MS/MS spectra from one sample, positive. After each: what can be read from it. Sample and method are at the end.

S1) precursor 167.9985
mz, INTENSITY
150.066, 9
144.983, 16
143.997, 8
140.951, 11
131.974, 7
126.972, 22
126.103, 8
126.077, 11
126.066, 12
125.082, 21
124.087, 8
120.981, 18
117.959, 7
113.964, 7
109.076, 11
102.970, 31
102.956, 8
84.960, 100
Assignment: Reads as inorganic or metal-containing ion. This scan alone may not settle the call. Estimated probability 0.78. Observed at 357 s.

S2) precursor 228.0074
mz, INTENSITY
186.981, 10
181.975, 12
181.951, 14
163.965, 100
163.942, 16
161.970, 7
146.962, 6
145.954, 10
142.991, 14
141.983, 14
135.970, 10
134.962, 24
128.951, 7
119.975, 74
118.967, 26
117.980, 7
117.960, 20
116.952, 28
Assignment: Reads as inorganic or metal-containing ion. Estimated probability 0.80. Observed at 359 s.

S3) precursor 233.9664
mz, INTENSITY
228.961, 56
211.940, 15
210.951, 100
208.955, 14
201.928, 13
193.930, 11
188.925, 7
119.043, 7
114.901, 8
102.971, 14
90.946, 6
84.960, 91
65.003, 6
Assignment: Reads as inorganic or metal-containing ion. Estimated probability 0.80. Observed at 383 s.

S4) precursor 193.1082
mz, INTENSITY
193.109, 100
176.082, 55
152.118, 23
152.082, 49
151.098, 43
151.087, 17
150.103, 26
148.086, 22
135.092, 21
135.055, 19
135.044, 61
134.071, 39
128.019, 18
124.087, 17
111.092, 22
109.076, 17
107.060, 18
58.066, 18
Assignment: Tentative composition C9H13N4O+. This spectrum alone may not be enough to confirm it. Estimated probability 0.68. Observed at 347 s.
Peaks:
m/z 58.066 C3H8N+ loss of C6H5N3O
m/z 107.060 C6H7N2+ loss of C3H6N2O
m/z 109.076 C6H9N2+ loss of C3H4N2O
m/z 111.092 C6H11N2+ loss of C3H2N2O
m/z 124.087 C6H10N3+ loss of C3H3NO
m/z 134.071 C7H8N3+ loss of C2H5NO
m/z 135.055 C7H7N2O+ loss of C2H6N2
m/z 135.092 C8H11N2+ loss of CH2N2O
m/z 148.086 C8H10N3+ loss of CH3NO
m/z 150.103 C8H12N3+ loss of HNCO
m/z 151.087 C8H11N2O+ loss of CH2N2
m/z 151.098 C7H11N4+ loss of C2H2O
m/z 152.082 C7H10N3O+ loss of C2H3N
m/z 176.082 C9H10N3O+ loss of NH3
m/z 193.109 C9H13N4O+ (precursor)

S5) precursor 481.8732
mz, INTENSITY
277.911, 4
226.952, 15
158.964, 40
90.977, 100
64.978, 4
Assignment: Reads as inorganic or metal-containing ion. Estimated probability 0.80. Observed at 349 s.

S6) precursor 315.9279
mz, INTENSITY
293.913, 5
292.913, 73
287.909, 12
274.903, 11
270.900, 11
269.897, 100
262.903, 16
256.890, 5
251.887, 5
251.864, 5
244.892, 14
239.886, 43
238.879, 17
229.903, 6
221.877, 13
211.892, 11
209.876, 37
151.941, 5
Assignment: Reads as inorganic or metal-containing ion. Estimated probability 0.80. Observed at 357 s.

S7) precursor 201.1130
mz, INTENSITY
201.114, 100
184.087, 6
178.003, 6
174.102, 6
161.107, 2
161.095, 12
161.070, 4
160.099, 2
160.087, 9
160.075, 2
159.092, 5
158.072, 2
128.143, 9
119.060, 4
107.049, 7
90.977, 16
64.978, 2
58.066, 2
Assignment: Tentative composition C11H13N4+. This spectrum alone may not be enough to confirm it. Estimated probability 0.75. Observed at 344 s.
Peaks:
m/z 58.066 C3H8N+ loss of C8H5N3
m/z 119.060 C7H7N2+ loss of C4H6N2
m/z 159.092 C10H11N2+ loss of CH2N2
m/z 160.087 C9H10N3+ loss of C2H3N
m/z 160.099 C10H12N2+•
m/z 161.095 C9H11N3+•
m/z 161.107 C10H13N2+ loss of CN2
m/z 174.102 C10H12N3+ loss of HCN
m/z 184.087 C11H10N3+ loss of NH3
m/z 201.114 C11H13N4+ (precursor)

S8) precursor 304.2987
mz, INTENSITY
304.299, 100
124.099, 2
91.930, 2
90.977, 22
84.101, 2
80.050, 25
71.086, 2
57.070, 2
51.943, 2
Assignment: Likely Cetylpyridinium, CCCCCCCCCCCCCCCC[n+]1ccccc1 or a close isomer (C21H38N, [M]+). Likely class: Pyridines and derivatives. Estimated probability 0.84. Observed at 320 s.
Peaks:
m/z 57.070 C4H9+
m/z 71.086 C5H11+
m/z 80.050 C5H6N+
m/z 304.299 C21H38N+ (precursor)
Ranked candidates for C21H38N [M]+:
Cetylpyridinium, CCCCCCCCCCCCCCCC[n+]1ccccc1, p=46%
not listed, p=54%

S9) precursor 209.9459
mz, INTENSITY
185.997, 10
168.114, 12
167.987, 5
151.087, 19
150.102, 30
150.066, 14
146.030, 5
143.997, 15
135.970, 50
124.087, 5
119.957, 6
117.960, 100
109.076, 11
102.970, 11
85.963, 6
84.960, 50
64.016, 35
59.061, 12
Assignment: No confident match or formula. Observed at 351 s.

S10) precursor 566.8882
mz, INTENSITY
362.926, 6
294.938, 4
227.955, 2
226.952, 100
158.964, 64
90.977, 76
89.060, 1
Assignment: Reads as inorganic or metal-containing ion. Estimated probability 0.80. Observed at 346 s.

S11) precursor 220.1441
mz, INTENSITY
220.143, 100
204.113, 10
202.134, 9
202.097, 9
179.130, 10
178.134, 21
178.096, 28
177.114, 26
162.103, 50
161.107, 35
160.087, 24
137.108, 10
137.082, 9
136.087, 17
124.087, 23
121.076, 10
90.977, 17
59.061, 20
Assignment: Precursor loses H2O to 202.134, C2H2O to 178.134. Fragments with one fitting formula: 162.103 C9H12N3+, 161.107 C10H13N2+, 160.087 C9H10N3+, 137.108 C8H13N2+, 136.087 C7H10N3+, 124.087 C6H10N3+, 121.076 C7H9N2+, 59.061 C2H7N2+. Observed at 346 s.

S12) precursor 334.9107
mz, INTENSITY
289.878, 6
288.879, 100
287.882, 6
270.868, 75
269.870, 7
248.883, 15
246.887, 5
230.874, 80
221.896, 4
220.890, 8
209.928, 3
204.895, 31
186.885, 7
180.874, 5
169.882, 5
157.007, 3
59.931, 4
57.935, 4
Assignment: Reads as inorganic or metal-containing ion. Estimated probability 0.80. Observed at 361 s.

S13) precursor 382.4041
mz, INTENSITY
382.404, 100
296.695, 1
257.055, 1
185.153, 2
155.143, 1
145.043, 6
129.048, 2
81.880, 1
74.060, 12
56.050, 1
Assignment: Ion C25H52NO+, likely [M+H]+ of C25H51NO; structure open. Estimated probability 0.71. Observed at 341 s.
Peaks:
m/z 56.050 C3H6N+
m/z 74.060 C3H8NO+
m/z 155.143 C10H19O+
m/z 382.404 C25H52NO+ (precursor)

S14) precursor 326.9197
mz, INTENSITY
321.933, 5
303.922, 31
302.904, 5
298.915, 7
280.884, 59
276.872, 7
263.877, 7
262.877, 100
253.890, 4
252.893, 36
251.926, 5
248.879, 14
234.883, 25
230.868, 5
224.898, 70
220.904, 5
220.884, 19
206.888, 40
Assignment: Reads as inorganic or metal-containing ion. Estimated probability 0.80. Observed at 369 s.

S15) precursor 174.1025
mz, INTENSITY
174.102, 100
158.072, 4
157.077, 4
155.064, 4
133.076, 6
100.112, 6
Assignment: Composition C10H12N3+; not identified further. Estimated probability 0.92. Observed at 335 s.
Peaks:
m/z 133.076 C8H9N2+ loss of C2H3N
m/z 157.077 C10H9N2+ loss of NH3
m/z 158.072 C9H8N3+ loss of CH4
m/z 174.102 C10H12N3+ (precursor)

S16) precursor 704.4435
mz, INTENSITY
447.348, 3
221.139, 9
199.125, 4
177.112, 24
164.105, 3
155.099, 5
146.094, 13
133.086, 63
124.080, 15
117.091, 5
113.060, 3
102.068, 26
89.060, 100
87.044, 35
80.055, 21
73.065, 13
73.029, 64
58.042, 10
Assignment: Fragments with one fitting formula: 133.086 C6H13O3+, 117.091 C6H13O2+, 89.060 C4H9O2+, 87.044 C4H7O2+, 73.065 C4H9O+, 73.029 C3H5O2+. Observed at 364 s.

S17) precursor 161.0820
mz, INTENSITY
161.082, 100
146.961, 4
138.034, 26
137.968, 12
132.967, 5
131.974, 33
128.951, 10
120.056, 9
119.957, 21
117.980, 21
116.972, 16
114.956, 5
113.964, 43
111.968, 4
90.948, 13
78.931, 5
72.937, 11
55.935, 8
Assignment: Tentative composition C8H9N4+. Observed at 362 s.

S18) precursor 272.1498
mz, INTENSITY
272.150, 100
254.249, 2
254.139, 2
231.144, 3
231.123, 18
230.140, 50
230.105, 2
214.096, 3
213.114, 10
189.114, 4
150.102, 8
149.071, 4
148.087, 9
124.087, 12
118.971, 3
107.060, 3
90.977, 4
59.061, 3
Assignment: Precursor loses C2H2O to 230.140. Fragments with one fitting formula: 150.102 C8H12N3+, 148.087 C8H10N3+, 124.087 C6H10N3+, 107.060 C6H7N2+, 59.061 C2H7N2+. Observed at 344 s.

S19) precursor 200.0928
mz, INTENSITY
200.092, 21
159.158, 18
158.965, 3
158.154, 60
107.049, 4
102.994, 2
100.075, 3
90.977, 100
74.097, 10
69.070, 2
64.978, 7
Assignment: Fragments with one fitting formula: 74.097 C4H12N+. Observed at 337 s.

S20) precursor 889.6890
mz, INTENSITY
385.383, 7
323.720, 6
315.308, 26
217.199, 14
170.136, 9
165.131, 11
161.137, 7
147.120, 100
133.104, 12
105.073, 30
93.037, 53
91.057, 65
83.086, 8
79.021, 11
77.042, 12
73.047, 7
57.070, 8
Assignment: Fragments with one fitting formula: 83.086 C6H11+, 57.070 C4H9+. Observed at 335 s.

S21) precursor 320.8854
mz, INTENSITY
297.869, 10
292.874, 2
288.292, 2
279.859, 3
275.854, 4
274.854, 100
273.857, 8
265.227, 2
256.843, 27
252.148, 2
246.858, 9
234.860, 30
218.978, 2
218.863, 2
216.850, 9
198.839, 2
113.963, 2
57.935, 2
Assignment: Reads as inorganic or metal-containing ion. Estimated probability 0.80. Observed at 361 s.

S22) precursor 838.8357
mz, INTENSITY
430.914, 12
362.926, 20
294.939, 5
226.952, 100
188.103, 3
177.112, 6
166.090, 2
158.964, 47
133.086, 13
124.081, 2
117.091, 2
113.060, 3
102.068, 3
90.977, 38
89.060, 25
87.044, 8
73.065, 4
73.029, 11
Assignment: Fragments with one fitting formula: 133.086 C6H13O3+, 89.060 C4H9O2+, 87.044 C4H7O2+, 73.029 C3H5O2+. Observed at 347 s.

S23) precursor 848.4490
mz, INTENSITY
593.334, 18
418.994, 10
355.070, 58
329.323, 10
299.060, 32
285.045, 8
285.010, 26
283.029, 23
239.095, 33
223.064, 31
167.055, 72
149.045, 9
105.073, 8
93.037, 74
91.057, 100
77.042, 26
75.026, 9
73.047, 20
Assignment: Reads as siloxane background ion. Estimated probability 0.95. Observed at 337 s.

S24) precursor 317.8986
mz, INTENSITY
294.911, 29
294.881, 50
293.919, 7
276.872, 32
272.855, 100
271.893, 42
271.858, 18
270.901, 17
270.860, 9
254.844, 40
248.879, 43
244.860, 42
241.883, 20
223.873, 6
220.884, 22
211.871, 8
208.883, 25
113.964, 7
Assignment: Reads as inorganic or metal-containing ion. Estimated probability 0.80. Observed at 362 s.

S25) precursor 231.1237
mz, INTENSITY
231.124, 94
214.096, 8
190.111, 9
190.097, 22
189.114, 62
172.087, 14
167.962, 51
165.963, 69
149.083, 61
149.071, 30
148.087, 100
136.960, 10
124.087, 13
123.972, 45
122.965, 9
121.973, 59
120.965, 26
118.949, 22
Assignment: Tentative composition C12H15N4O+. Estimated probability 0.77. Observed at 355 s.
Peaks:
m/z 124.087 C6H10N3+ loss of C6H5NO
m/z 148.087 C8H10N3+ loss of C4H5NO
m/z 149.071 C8H9N2O+ loss of C4H6N2
m/z 149.083 C7H9N4+ loss of C5H6O
m/z 172.087 C10H10N3+ loss of C2H5NO
m/z 189.114 C10H13N4+ loss of C2H2O
m/z 190.097 C10H12N3O+ loss of C2H3N
m/z 231.124 C12H15N4O+ (precursor)

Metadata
Mass spectrometer: Q Exactive
Sample metadata: run type: blank; method: Kinetex 1.3 um C18
Title: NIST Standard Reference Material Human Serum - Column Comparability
Keywords: GNPS, NIST, Serum, Chromatography
Repository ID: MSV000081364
